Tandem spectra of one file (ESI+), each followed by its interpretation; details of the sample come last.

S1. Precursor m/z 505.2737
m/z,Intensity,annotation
67.0545,1862,C5H7+
76.0218,5747,C2H6NS+
79.0544,2190,C6H7+
81.0701,1703,C6H9+
91.0542,2418,C7H7+
93.0699,2089,C7H9+
95.0857,1798,C7H11+
105.0698,1858,C8H9+
107.0856,1117,C8H11+
116.0165,2725,C4H6NOS+
117.0698,1875,C9H9+
119.0857,2316,C9H11+
129.0697,1539,C10H9+
131.0855,1525,C10H11+
133.1016,1222,C10H13+
143.0856,911,C11H11+
144.0113,3115,C5H6NO2S+
145.1013,1700,C11H13+
157.1014,1014,C12H13+
162.0220,10000,C5H8NO3S+
171.1168,562,C13H15+
179.0484,5107,
Assignment: Ion formula probably C27H41N2O5S+. Estimated probability 0.64. RT 5.5 min.

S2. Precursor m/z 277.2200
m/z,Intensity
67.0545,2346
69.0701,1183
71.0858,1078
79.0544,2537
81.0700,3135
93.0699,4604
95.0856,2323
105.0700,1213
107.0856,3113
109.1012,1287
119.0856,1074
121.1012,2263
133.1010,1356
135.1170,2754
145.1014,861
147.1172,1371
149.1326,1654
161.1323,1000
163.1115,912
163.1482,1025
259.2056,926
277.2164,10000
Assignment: By mass alone: 71.0858 C5H11+, 69.0701 C5H9+, 67.0545 C5H7+. RT 5.2 min.

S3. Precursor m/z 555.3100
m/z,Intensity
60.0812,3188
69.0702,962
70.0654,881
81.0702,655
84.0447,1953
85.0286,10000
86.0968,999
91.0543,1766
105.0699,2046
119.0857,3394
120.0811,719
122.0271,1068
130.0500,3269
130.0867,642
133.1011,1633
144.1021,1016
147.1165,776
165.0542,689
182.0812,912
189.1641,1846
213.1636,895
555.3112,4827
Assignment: By mass alone: 147.1165 C11H15+, 144.1021 C7H14NO2+, 133.1011 C10H13+, 130.0867 C6H12NO2+, 130.0500 C5H8NO3+, 120.0811 C8H10N+, 119.0857 C9H11+, 105.0699 C8H9+, 91.0543 C7H7+, 86.0968 C5H12N+, 85.0286 C4H5O2+, 84.0447 C4H6NO+, 81.0702 C6H9+, 70.0654 C4H8N+, 69.0702 C5H9+, 60.0812 C3H10N+. Commonly read as 91.0543 (benzyl or tropylium), 85.0286 (the acylcarnitine marker), 84.0447 (glutamate or glutamine fragment), though other structures fit. Tentative formulas, best first: C28H47N2O7S+ 0.27. RT 4.7 min.

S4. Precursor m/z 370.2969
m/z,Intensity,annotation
60.0812,1143,C3H10N+
81.0700,316,
85.0285,10000,C4H5O2+
95.0856,335,
97.1011,228,
105.0700,250,
107.0856,276,
109.1012,329,
115.0755,262,
119.0855,311,
121.1012,336,
133.1013,284,
135.1169,294,
144.1020,311,
145.1017,268,
159.1163,560,C12H15+
161.1329,220,
173.1326,239,
311.2216,357,
335.2363,272,
353.2471,513,
370.2953,2900,C21H40NO4+ (precursor)
Assignment: Ion C21H40NO4+, likely [M]+ of C21H40NO4; structure open. Estimated probability 0.86. RT 5.4 min.

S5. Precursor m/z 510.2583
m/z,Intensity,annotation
70.0655,175,C4H8N+
81.9684,127,
86.0965,930,C5H12N+
110.0706,135,
138.0525,2089,C5H9NNaO2+
160.8488,152,
187.0354,432,C6H7N2O5+
251.1373,345,C11H20N2NaO3+
254.1150,1384,C14H17NNaO2+
267.1678,178,C12H24N2NaO3+
281.1256,190,C15H18N2NaO2+
282.1109,356,C15H17NNaO3+
300.1201,1931,
309.3006,168,
367.2003,1192,
413.2050,3599,C21H30N2NaO5+ loss of C5H7NO
416.0838,159,
507.2336,185,
510.2574,10000,C26H37N3NaO6+ (precursor)
Assignment: Ion C26H37N3NaO6+, likely [M+Na]+ of C26H37N3O6; structure open. Estimated probability 0.77. RT 5.1 min.

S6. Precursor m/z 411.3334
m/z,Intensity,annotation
60.0560,649,
67.0546,229,C5H7+
69.0701,246,C5H9+
70.0654,2424,C4H8N+
81.0700,623,C6H9+
93.0700,230,C7H9+
95.0855,621,C7H11+
107.0855,244,C8H11+
109.1015,270,C8H13+
112.0868,1465,C5H10N3+
114.1031,250,C5H12N3+
115.0867,1243,C5H11N2O+
116.0707,1675,C5H10NO2+
135.1163,272,C10H15+
147.1176,202,C11H15+
158.0925,4736,C6H12N3O2+
159.1167,194,C12H15+
175.1194,1876,C6H15N4O2+
211.1476,199,C16H19+
352.2832,981,
394.3103,1090,
411.3331,10000,C22H43N4O3+ (precursor)
Assignment: A weak lead: FA 16:1 amide of arginine, C22H42N4O3, [M+H]+. Estimated probability 0.79. RT 5.5 min.

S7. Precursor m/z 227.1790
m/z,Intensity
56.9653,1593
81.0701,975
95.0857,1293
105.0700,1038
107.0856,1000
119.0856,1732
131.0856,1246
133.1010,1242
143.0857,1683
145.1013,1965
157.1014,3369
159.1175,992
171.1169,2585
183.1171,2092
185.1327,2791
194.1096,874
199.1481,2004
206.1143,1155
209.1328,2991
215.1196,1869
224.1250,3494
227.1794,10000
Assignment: Precursor loses C2H4 to 199.1481, C3H6 to 185.1327, C4H8 to 171.1169, C5H8 to 159.1175. By mass alone: 171.1169 C13H15+, 157.1014 C12H13+, 145.1013 C11H13+, 143.0857 C11H11+, 133.1010 C10H13+, 131.0856 C10H11+, 119.0856 C9H11+, 107.0856 C8H11+, 105.0700 C8H9+, 95.0857 C7H11+, 81.0701 C6H9+. RT 4.8 min.

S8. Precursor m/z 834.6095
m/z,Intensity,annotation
70.0655,882,C4H8N+
72.0811,718,C4H10N+
84.0444,396,
84.0809,639,C5H10N+
86.0965,1243,C5H12N+
110.0714,416,
120.0809,495,C8H10N+
129.1021,529,
136.0757,269,
159.1166,356,
199.1486,310,
213.1634,408,C16H21+
227.1425,243,
245.1536,491,C16H21O2+
319.2423,435,C24H31+
337.2515,577,C24H33O+
355.2635,10000,C24H35O2+
356.2672,1097,
373.2740,5288,C24H37O3+
374.2771,546,
391.2847,260,
426.3210,866,C24H44NO5+
Assignment: [2M+NH4]+ of C24H40O5; probably cholic acid, CC(CCC(=O)O)C1CCC2C3C(O)CC4CC(O)CCC4(C)C3CC(O)C12C or a near isomer. This ion alone may not settle the call. Estimated probability 0.80. RT 4.8 min.

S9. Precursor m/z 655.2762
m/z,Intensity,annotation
56.0501,654,C3H6N+
70.0654,8306,C4H8N+
72.0811,7891,C4H10N+
84.0445,2717,C4H6NO+
84.0810,3828,C5H10N+
86.0965,10000,C5H12N+
110.0714,3647,C5H8N3+
119.0129,569,
120.0809,3267,C8H10N+
121.8711,634,
129.1020,4219,
136.0755,1064,C8H10NO+
143.1177,649,C7H15N2O+
167.9046,607,
245.2444,743,
655.2773,9263,C36H39N4O8+ (precursor)
Assignment: Ion formula probably C36H39N4O8+. This scan alone may not settle the call. Estimated probability 0.75. RT 4.8 min.

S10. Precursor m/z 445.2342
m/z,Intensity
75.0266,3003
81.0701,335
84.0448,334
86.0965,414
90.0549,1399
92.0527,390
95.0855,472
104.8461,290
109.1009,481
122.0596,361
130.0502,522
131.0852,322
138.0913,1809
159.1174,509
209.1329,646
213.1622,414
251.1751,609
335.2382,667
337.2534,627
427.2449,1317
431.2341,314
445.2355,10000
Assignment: By mass alone: 159.1174 C12H15+, 138.0913 C8H12NO+, 131.0852 C10H11+, 130.0502 C5H8NO3+, 109.1009 C8H13+, 95.0855 C7H11+, 90.0549 C3H8NO2+, 86.0965 C5H12N+, 84.0448 C4H6NO+, 81.0701 C6H9+. RT 4.7 min.

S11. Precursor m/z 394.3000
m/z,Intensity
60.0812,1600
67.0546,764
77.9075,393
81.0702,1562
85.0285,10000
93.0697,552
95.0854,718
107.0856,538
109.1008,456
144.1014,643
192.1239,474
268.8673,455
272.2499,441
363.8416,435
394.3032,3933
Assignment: By mass alone: 107.0856 C8H11+, 95.0854 C7H11+, 93.0697 C7H9+, 85.0285 C4H5O2+, 81.0702 C6H9+, 67.0546 C5H7+, 60.0812 C3H10N+. Commonly read as 85.0285 (the acylcarnitine marker), though other structures fit. RT 5.5 min.

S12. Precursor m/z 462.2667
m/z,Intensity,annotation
75.0267,1731,C3H7S+
81.0702,1120,C6H9+
105.0697,1149,C8H9+
107.0856,1301,C8H11+
121.1011,1010,C9H13+
126.0220,10000,C2H8NO3S+
133.1015,1223,C10H13+
145.1012,1587,C11H13+
147.1169,1055,C11H15+
157.1015,1276,C12H13+
159.1169,2769,C12H15+
161.1326,1930,C12H17+
171.1170,987,C13H15+
185.1328,1382,C14H17+
199.1480,2228,C15H19+
208.0644,2445,C7H14NO4S+
209.1326,3501,C16H17+
213.1640,1938,C16H21+
227.1433,2654,C16H19O+
227.1787,1292,C17H23+
319.2422,3494,C24H31+
337.2531,5767,C24H33O+
Assignment: Ion formula probably C26H40NO4S+. Estimated probability 0.64. RT 4.8 min.

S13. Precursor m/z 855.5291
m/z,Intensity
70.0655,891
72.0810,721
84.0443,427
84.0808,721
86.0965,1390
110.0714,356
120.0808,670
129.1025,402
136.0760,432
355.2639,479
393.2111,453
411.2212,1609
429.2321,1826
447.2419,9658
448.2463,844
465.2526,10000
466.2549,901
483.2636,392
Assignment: By mass alone: 120.0808 C8H10N+, 86.0965 C5H12N+, 84.0808 C5H10N+, 72.0810 C4H10N+, 70.0655 C4H8N+. RT 4.8 min.

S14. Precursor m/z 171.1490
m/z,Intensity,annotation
55.0547,1307,C4H7+
72.0447,6855,C3H6NO+ loss of C6H13N
83.0856,2063,C6H11+ loss of C3H8N2O
89.0710,10000,C3H9N2O+ loss of C6H10
89.9398,847,
92.0495,589,C6H6N+ loss of C3H13NO
93.0574,249,
97.1012,731,C7H13+ loss of C2H6N2O
107.9503,546,
125.9609,1041,
130.9663,1992,
143.0859,286,
148.9771,3433,
156.0932,319,
171.1492,9668,C9H19N2O+ (precursor)
Assignment: Ion C9H19N2O+, likely [M+H]+ of C9H18N2O; structure open. Estimated probability 0.88. RT 5.5 min.
Ranked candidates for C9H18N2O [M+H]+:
- 28% 3-Cyclohexyl-1,1-dimethylurea, CN(C)C(=O)NC1CCCCC1
- 72% none of these

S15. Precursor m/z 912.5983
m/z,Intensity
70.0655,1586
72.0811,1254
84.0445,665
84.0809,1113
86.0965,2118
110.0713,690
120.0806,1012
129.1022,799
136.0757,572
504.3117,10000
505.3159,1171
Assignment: By mass alone: 136.0757 C8H10NO+, 120.0806 C8H10N+, 110.0713 C5H8N3+, 86.0965 C5H12N+, 84.0809 C5H10N+, 84.0445 C4H6NO+, 72.0811 C4H10N+, 70.0655 C4H8N+. Commonly read as 86.0965 (leucine or isoleucine immonium), 70.0655 (proline immonium), though other structures fit. RT 5.0 min.

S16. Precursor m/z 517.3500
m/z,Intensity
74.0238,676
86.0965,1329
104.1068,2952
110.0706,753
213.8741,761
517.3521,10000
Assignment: By mass alone: 104.1068 C5H14NO+, 86.0965 C5H12N+, 74.0238 C2H4NO2+. Commonly read as 104.1068 (choline), 86.0965 (leucine or isoleucine immonium), though other structures fit. RT 5.4 min.

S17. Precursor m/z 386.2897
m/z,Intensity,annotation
55.0546,595,C4H7+
60.0812,1837,C3H10N+
67.0547,1382,C5H7+
69.0701,485,C5H9+
81.0700,2432,C6H9+
83.0857,2761,C6H11+
85.0286,2522,C4H5O2+
95.0855,7290,C7H11+
97.1009,847,C7H13+
105.0700,2328,C8H9+
109.1013,6211,C8H13+
110.1047,194,
123.1169,1326,C9H15+
144.1017,731,C7H14NO2+
145.0491,448,C6H9O4+
165.1637,2053,C12H21+
183.1746,2620,C12H23O+
229.1087,818,
230.1163,257,
231.1238,254,
327.2150,245,
386.2903,10000,C21H40NO5+ (precursor)
Assignment: A weak lead: CAR 14:1;O, C21H39NO5, [M+H]+. Estimated probability 0.52. RT 5.0 min.

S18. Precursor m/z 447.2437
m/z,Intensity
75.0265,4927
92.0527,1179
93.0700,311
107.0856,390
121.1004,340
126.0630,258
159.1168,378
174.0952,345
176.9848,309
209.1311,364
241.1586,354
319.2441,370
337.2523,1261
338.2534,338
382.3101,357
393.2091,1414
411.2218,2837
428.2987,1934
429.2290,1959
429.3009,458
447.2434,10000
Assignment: Precursor loses 2 H2O to 411.2218. By mass alone: 159.1168 C12H15+, 107.0856 C8H11+, 93.0700 C7H9+. RT 5.2 min.

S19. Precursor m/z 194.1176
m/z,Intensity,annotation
58.0656,2037,C3H8N+
93.0699,133,
95.0492,249,
107.0493,319,C7H7O+ loss of C4H9NO
133.1006,189,
135.0441,6562,C8H7O2+ loss of C3H9N
167.0705,281,
194.1176,10000,C11H16NO2+ (precursor)
Assignment: Tentatively (4-carboxyphenyl)methyl-trimethylazanium, C[N+](C)(C)Cc1ccc(C(=O)O)cc1 (C11H16NO2, [M]+). Estimated probability 0.57. RT 5.4 min.
Ranked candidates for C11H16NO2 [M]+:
- 57% (4-carboxyphenyl)methyl-trimethylazanium, C[N+](C)(C)Cc1ccc(C(=O)O)cc1
- 6% (3-carboxyphenyl)methyl-trimethylazanium, C[N+](C)(C)Cc1cccc(C(=O)O)c1
- 37% none of these

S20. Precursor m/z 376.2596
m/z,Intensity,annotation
57.0704,1213,C4H9+
81.0699,201,C6H9+
93.0700,134,C7H9+
95.0853,200,C7H11+
105.0701,131,C8H9+
119.0852,79,
133.1010,80,
146.1041,127,
160.1200,148,
200.1512,163,
209.1285,779,C11H17N2O2+
215.1703,143,
218.1283,324,C12H16N3O+
219.1123,116,C12H15N2O2+
275.1730,330,
292.2013,701,C16H26N3O2+ loss of C5H8O
293.1849,842,C16H25N2O3+ loss of C5H9N
302.1858,1619,C17H24N3O2+ loss of C4H10O
303.1907,78,
357.2700,2108,
358.2723,282,
376.2596,10000,C21H34N3O3+ (precursor)
Assignment: Ion formula probably C21H34N3O3+. Estimated probability 0.81. RT 5.2 min.

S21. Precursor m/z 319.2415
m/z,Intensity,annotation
81.0701,177,
95.0857,190,
105.0701,148,
107.0856,159,
109.1013,135,
121.1010,140,
155.0854,135,
159.1168,272,C12H15+
169.1016,141,
181.1013,135,
195.1171,195,
197.1320,163,
209.1326,5435,C16H17+
210.1363,404,
211.1483,274,C16H19+
223.1485,784,C17H19+ loss of C7H12
237.1634,395,C18H21+ loss of C6H10
249.1635,295,C19H21+ loss of C5H10
263.1791,368,C20H23+ loss of C4H8
277.1953,166,
291.2102,150,
319.2419,10000,C24H31+ (precursor)
Assignment: Ion formula probably C24H31+. This scan alone may not settle the call. Estimated probability 0.74. RT 5.0 min.

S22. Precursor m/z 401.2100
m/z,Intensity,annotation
57.0702,875,C4H9+
71.0857,1648,C5H11+
76.0218,2317,C2H6NS+
81.0700,2098,C6H9+
85.1012,745,C6H13+
93.0699,793,C7H9+
95.0856,2026,C7H11+
107.0856,818,C8H11+
116.0165,2070,C4H6NOS+
139.0213,1125,C7H7OS+
144.0112,815,C5H6NO2S+
145.0607,1439,C5H9N2O3+
155.1430,3972,C10H19O+
162.0220,4680,C5H8NO3S+
179.0485,3396,
222.1854,10000,C14H24NO+
223.1693,2128,C14H23O2+
240.1959,1857,C14H26NO2+
262.1793,1486,C16H24NO2+
280.1726,5024,C16H26NOS+
308.1674,6787,C17H26NO2S+ loss of C2H7NO3
401.2119,1279,C19H33N2O5S+ (precursor)
Assignment: Ion C19H33N2O5S+, likely [M+H]+ of C19H32N2O5S; structure open. Estimated probability 0.80. RT 4.7 min.

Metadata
Source: Mus musculus
Mass spectrometer: Q Exactive
Extract: methanol-water (1:1)
Material: ileum
Method: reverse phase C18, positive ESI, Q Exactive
Project: ABX 3D Mouse Plates 1-16
Keywords: 3DMouse
